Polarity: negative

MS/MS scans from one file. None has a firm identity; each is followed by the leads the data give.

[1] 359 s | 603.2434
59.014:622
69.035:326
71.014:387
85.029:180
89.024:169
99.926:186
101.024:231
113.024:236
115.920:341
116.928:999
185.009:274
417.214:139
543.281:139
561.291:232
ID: Ion formula probably C31H39O12-. (p = 0.58).
Peak assignments: m/z 185.009 C7H5O6-; m/z 113.024 C5H5O3-; m/z 101.024 C4H5O3-; m/z 89.024 C3H5O3-; m/z 85.029 C4H5O2-; m/z 71.014 C3H3O2-; m/z 69.035 C4H5O-; m/z 59.014 C2H3O2-

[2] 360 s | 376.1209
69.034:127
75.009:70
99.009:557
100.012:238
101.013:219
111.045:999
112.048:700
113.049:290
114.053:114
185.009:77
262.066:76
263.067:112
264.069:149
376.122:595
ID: Low-mass fragments fit 111.045 C6H7O2-, 99.009 C4H3O3-, 75.009 C2H3O3-, 69.034 C4H5O-. No confident formula. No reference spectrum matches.

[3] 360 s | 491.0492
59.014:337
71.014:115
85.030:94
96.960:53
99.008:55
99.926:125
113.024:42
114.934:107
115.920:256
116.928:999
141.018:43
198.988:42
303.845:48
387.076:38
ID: Low-mass fragments fit 99.008 C4H3O3-, 85.030 C4H5O2-, 71.014 C3H3O2-, 59.014 C2H3O2-. No confident formula. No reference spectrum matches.

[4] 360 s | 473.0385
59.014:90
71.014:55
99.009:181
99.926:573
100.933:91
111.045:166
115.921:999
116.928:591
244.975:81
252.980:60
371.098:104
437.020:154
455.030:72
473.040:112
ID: Low-mass fragments fit 111.045 C6H7O2-, 99.009 C4H3O3-, 71.014 C3H3O2-, 59.014 C2H3O2-. No confident formula. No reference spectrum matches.

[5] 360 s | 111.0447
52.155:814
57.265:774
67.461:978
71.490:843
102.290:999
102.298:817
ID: Ion formula probably C6H7O2-. May be an in-source fragment. Much of the strong signal is not assigned to this ion.

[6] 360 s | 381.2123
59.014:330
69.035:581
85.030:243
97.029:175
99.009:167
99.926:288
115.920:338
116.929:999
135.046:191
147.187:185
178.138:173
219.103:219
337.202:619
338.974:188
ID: Low-mass fragments fit 99.009 C4H3O3-, 97.029 C5H5O2-, 85.030 C4H5O2-, 69.035 C4H5O-, 59.014 C2H3O2-. No confident formula. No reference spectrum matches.

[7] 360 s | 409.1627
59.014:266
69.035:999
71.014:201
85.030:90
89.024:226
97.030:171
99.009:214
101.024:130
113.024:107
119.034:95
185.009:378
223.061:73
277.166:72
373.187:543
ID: Ion formula probably C18H30ClO8-. (p = 0.59).
Peak assignments: m/z 373.187 C18H29O8- (loss of HCl); m/z 277.166 C13H25O6-; m/z 223.061 C11H11O5-; m/z 185.009 C7H5O6-; m/z 119.034 C4H7O4-; m/z 113.024 C5H5O3-; m/z 101.024 C4H5O3-; m/z 99.009 C4H3O3-; m/z 97.030 C5H5O2-; m/z 89.024 C3H5O3-; m/z 85.030 C4H5O2-; m/z 71.014 C3H3O2-; m/z 69.035 C4H5O-; m/z 59.014 C2H3O2-
Candidates for C18H30O8 [M+Cl]-, with the chance of each: CCC=CCC1C(CC(=O)O)CCC1OC1OC(CO)C(O)C(O)C1O 15%; CC1(O)CCC=CC2C1C(O)CC2(C)OC1OC(CO)C(O)C(O)C1O 4%; other 81%

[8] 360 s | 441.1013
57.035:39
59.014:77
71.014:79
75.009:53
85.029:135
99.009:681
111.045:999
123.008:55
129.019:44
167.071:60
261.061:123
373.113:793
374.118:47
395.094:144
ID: Low-mass fragments fit 111.045 C6H7O2-, 99.009 C4H3O3-, 85.029 C4H5O2-, 75.009 C2H3O3-, 71.014 C3H3O2-, 59.014 C2H3O2-. No confident formula. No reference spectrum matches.

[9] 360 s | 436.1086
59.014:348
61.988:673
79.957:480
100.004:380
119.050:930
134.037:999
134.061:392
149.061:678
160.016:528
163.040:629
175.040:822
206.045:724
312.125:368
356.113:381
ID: Low-mass fragments fit 100.004 C3H2NO3-, 59.014 C2H3O2-. No confident formula. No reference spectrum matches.

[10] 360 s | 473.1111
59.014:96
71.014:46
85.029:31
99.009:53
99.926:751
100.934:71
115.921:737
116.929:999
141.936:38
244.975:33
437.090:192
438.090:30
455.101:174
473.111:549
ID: Losses from the precursor: H2O to 455.101, 2 H2O to 437.090. Low-mass fragments fit 99.009 C4H3O3-, 59.014 C2H3O2-. No confident formula. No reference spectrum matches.

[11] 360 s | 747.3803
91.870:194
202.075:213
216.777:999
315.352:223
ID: The ion is C36H59O16-. This ion alone may not settle the call. Much of the strong signal is not assigned to this ion.

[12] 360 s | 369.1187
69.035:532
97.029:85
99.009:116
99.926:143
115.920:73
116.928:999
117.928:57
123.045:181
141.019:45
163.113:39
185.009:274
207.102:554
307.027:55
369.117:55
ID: Ion formula probably C17H21O9-. (p = 0.57).
Peak assignments: m/z 369.117 precursor; m/z 207.102 C12H15O3-; m/z 185.009 C7H5O6-; m/z 141.019 C6H5O4-; m/z 123.045 C7H7O2-; m/z 99.009 C4H3O3-; m/z 97.029 C5H5O2-; m/z 69.035 C4H5O-

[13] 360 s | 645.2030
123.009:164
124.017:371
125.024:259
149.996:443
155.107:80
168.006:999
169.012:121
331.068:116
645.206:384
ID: Likely formula C28H38O17 ([M-H]-, ion C28H37O17-). (p = 0.71).
Peak assignments: m/z 645.206 precursor; m/z 168.006 C7H4O5-•; m/z 155.107 C9H15O2-; m/z 125.024 C6H5O3-; m/z 124.017 C6H4O3-•

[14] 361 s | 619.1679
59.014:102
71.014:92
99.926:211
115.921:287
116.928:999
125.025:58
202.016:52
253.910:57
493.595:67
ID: Low-mass fragments fit 71.014 C3H3O2-, 59.014 C2H3O2-. No confident formula. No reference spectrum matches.

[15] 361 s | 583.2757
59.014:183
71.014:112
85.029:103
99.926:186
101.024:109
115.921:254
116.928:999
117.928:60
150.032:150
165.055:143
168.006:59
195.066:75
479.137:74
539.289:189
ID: Ion formula probably C29H43O12-. Much of the strong signal is not assigned to this ion.
